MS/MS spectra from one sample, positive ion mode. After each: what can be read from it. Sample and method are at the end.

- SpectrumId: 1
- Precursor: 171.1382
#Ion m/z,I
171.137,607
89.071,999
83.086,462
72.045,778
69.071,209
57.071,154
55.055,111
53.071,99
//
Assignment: Ion C10H19O2+, likely [M+H]+ of C10H18O2; structure open. Observed at 0.1 min.

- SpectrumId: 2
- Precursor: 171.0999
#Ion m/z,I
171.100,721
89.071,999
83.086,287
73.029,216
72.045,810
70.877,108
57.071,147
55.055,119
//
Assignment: The ion is C9H15O3+. This scan alone may not settle the call. Observed at 0.1 min.

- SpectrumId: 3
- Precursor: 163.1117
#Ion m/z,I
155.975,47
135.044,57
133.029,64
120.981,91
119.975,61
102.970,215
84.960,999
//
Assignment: Best ion formula, uncertain: C11H15O+. The call may need more than this one scan. Some main peaks are unassigned, so the spectrum may be mixed. Observed at 0.2 min.

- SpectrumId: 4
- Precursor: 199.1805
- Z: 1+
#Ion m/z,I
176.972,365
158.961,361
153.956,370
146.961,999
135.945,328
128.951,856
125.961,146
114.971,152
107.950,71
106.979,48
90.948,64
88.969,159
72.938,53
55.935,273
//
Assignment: Reads as inorganic or metal-containing ion. Confidence 0.80. Observed at 0.2 min.

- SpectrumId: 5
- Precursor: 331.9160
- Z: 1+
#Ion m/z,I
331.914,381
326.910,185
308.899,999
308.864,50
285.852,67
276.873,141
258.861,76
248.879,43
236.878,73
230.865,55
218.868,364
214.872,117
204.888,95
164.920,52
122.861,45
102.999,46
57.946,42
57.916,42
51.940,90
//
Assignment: Reads as inorganic or metal-containing ion. Confidence 0.80. Observed at 0.2 min.

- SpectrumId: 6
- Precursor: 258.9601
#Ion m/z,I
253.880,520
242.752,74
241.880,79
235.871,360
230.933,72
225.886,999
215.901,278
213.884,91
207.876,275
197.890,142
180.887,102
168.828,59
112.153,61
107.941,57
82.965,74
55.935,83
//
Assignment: Reads as inorganic or metal-containing ion. Confidence 0.80. Observed at 0.2 min.

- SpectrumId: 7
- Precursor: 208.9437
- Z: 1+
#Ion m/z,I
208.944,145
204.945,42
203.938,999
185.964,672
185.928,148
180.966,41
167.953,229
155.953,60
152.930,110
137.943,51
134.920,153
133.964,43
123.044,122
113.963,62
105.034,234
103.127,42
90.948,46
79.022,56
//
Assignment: Reads as inorganic or metal-containing ion. Confidence 0.80. Observed at 0.2 min.

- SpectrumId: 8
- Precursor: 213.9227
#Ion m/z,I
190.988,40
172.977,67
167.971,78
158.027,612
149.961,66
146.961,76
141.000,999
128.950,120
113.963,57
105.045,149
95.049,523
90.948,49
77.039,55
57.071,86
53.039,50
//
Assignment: Unknown. Observed at 0.2 min.

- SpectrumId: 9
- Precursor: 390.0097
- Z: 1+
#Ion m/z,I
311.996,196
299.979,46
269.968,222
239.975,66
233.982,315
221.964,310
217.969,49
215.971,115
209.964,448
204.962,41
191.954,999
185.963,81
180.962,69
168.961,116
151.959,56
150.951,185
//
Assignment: Reads as inorganic or metal-containing ion. Confidence 0.80. Observed at 0.3 min.

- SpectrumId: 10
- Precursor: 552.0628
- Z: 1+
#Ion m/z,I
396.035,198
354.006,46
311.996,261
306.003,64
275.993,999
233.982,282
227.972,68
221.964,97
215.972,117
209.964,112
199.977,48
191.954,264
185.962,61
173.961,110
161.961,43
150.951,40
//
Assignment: Reads as inorganic or metal-containing ion. Confidence 0.80. Observed at 0.3 min.

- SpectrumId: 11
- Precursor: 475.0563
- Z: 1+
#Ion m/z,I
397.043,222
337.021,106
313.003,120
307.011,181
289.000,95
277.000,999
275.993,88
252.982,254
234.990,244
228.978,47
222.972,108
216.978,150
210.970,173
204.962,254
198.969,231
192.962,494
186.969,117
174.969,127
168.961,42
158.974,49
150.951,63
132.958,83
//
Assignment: Reads as inorganic or metal-containing ion. Confidence 0.80. Observed at 0.3 min.

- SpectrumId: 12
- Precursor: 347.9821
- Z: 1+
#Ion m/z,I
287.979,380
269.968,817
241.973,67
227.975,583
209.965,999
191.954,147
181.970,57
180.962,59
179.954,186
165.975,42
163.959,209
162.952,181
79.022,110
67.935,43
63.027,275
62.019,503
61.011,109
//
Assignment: Reads as inorganic or metal-containing ion. Confidence 0.80. Observed at 0.3 min.

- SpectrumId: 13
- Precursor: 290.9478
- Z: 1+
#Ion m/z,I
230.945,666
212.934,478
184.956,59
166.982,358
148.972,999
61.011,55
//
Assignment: Reads as inorganic or metal-containing ion. Confidence 0.80. Observed at 0.3 min.

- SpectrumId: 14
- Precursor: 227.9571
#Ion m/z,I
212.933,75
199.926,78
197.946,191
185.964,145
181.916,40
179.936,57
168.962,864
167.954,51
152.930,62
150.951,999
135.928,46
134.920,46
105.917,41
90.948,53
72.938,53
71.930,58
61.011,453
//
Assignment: Reads as inorganic or metal-containing ion. Confidence 0.80. Observed at 0.3 min.

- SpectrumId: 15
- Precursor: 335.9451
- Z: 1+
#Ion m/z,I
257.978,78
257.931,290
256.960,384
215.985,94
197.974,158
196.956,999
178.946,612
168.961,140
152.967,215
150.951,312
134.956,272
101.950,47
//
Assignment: Reads as inorganic or metal-containing ion. Confidence 0.80. Observed at 0.3 min.

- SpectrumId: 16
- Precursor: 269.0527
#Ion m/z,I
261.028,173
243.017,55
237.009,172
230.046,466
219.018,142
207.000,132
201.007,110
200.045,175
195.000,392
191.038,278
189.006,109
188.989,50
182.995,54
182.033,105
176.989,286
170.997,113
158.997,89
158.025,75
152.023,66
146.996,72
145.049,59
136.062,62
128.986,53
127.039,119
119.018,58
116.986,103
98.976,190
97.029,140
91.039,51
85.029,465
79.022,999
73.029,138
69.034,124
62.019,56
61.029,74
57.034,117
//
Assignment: Reads as metal adduct ion. Confidence 0.53. Observed at 0.4 min.

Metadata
MS platform: LTQ Orbitrap
Preparation in this study: Purified compounds analysed on an LTQ Orbitrap in positive mode.
This injection: method: LTQ Orbitrap, positive mode; run type: standard; material: purified plant natural compounds
Data set: MSMS-Chooser-[PF077-STDS-01]
Keywords: Natural Products, Plant isolated compounds
Accession: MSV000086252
